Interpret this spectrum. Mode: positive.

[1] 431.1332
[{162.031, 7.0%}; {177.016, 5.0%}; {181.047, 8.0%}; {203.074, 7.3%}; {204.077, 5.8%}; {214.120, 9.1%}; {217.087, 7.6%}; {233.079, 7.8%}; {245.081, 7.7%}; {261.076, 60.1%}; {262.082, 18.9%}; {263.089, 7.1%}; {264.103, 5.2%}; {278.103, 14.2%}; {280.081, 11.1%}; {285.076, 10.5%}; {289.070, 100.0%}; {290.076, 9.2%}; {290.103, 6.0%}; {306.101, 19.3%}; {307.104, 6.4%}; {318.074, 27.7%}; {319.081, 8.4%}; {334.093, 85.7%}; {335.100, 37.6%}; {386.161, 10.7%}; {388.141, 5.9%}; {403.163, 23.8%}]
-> Mass differences fit C6H10O4 to 285.076. Ranked ion formulas (unconfirmed): C23H19N4O5+, score 0.32. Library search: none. Observed at 3.4 min.

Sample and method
Source: Talaromyces pinophilus
Acquired on: impact HD
Preparation in this study: Fungi grown on Cheerios-based solid medium, extracted, and analysed by LC-MS/MS on a Bruker impact HD QTOF.
Material: fungal culture extract
Medium: Cheerios-based medium
Title: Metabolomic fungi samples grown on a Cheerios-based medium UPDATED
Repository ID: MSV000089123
